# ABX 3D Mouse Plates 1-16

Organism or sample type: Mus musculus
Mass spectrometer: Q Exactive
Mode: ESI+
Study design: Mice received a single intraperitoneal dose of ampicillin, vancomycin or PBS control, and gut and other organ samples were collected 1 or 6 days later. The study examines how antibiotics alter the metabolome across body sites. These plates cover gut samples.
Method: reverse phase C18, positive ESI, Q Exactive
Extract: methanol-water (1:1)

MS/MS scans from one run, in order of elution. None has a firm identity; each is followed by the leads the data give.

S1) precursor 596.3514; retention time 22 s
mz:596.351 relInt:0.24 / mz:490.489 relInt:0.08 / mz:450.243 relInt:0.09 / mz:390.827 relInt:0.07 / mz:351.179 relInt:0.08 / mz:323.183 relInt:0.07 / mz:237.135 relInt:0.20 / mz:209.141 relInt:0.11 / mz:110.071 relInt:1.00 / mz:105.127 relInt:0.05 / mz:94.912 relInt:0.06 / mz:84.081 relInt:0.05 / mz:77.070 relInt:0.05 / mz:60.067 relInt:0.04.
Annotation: By mass alone: 110.071 C5H8N3+, 84.081 C5H10N+. No confident formula. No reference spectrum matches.

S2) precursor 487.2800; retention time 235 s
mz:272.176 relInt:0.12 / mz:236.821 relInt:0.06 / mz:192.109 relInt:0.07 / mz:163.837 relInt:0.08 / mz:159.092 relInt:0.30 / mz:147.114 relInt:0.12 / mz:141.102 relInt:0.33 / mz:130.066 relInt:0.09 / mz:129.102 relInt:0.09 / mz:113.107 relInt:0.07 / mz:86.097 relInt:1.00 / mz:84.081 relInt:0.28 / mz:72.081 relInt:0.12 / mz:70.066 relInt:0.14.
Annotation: By mass alone: 159.092 C10H11N2+, 141.102 C7H13N2O+, 130.066 C9H8N+, 129.102 C6H13N2O+, 113.107 C6H13N2+, 86.097 C5H12N+, 84.081 C5H10N+, 72.081 C4H10N+, 70.066 C4H8N+. No confident formula. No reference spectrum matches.

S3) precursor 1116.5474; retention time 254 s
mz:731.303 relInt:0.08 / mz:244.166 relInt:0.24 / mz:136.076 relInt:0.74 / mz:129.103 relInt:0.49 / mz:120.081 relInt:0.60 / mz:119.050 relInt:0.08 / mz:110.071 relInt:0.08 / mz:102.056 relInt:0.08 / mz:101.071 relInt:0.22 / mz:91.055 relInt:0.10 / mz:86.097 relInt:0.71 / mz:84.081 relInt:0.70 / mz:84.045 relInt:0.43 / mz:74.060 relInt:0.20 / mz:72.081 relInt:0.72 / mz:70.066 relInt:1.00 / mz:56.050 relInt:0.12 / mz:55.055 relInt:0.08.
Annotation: By mass alone: 136.076 C8H10NO+, 129.103 C6H13N2O+, 120.081 C8H10N+, 110.071 C5H8N3+, 102.056 C4H8NO2+, 101.071 C4H9N2O+, 91.055 C7H7+, 86.097 C5H12N+, 84.081 C5H10N+, 84.045 C4H6NO+, 74.060 C3H8NO+, 72.081 C4H10N+, 70.066 C4H8N+, 56.050 C3H6N+, 55.055 C4H7+. No confident formula. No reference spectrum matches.

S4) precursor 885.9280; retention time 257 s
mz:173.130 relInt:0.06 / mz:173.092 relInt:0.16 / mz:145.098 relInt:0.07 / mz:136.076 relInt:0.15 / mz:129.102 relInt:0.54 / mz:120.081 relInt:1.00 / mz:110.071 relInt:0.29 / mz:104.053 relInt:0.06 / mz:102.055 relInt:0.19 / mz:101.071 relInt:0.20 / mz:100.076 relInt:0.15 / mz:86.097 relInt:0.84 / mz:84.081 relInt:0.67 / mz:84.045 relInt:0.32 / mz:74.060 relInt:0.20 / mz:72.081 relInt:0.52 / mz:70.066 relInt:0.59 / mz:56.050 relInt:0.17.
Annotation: By mass alone: 173.092 C7H13N2O3+, 145.098 C6H13N2O2+, 136.076 C8H10NO+, 129.102 C6H13N2O+, 120.081 C8H10N+, 110.071 C5H8N3+, 102.055 C4H8NO2+, 101.071 C4H9N2O+, 100.076 C5H10NO+, 86.097 C5H12N+, 84.081 C5H10N+, 84.045 C4H6NO+, 74.060 C3H8NO+, 72.081 C4H10N+, 70.066 C4H8N+, 56.050 C3H6N+. No confident formula. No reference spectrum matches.

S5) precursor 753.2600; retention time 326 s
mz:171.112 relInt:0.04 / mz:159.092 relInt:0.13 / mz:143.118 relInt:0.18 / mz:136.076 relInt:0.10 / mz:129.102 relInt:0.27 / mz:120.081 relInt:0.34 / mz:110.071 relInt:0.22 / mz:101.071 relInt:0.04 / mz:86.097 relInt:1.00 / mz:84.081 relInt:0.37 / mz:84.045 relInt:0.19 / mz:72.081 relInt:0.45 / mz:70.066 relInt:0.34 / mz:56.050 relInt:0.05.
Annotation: By mass alone: 159.092 C10H11N2+, 143.118 C7H15N2O+, 136.076 C8H10NO+, 129.102 C6H13N2O+, 120.081 C8H10N+, 110.071 C5H8N3+, 86.097 C5H12N+, 84.081 C5H10N+, 84.045 C4H6NO+, 72.081 C4H10N+, 70.066 C4H8N+. No confident formula. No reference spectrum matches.

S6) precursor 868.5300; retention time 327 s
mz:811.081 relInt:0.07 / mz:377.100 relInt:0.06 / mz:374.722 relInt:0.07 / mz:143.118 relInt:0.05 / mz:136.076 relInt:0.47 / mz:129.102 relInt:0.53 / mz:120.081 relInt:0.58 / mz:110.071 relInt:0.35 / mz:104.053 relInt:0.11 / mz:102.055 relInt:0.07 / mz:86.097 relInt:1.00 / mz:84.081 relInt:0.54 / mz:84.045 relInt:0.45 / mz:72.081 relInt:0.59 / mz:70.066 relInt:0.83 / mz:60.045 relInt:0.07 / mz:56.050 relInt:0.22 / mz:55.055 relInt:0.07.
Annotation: By mass alone: 136.076 C8H10NO+, 129.102 C6H13N2O+, 120.081 C8H10N+, 110.071 C5H8N3+, 102.055 C4H8NO2+, 86.097 C5H12N+, 84.081 C5H10N+, 84.045 C4H6NO+, 72.081 C4H10N+, 70.066 C4H8N+, 60.045 C2H6NO+, 56.050 C3H6N+, 55.055 C4H7+. No confident formula. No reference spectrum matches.

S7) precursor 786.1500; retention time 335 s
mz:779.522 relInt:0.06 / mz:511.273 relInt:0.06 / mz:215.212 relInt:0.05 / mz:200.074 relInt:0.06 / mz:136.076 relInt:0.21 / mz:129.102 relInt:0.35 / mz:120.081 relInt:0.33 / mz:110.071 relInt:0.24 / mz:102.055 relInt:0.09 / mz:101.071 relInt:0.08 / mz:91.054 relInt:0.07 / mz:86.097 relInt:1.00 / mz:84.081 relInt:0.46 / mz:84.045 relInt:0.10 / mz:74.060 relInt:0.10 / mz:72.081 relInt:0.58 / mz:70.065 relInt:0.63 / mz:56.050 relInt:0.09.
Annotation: By mass alone: 136.076 C8H10NO+, 129.102 C6H13N2O+, 120.081 C8H10N+, 110.071 C5H8N3+, 102.055 C4H8NO2+, 101.071 C4H9N2O+, 91.054 C7H7+, 86.097 C5H12N+, 84.081 C5H10N+, 84.045 C4H6NO+, 74.060 C3H8NO+, 72.081 C4H10N+, 70.065 C4H8N+, 56.050 C3H6N+. No confident formula. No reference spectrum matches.
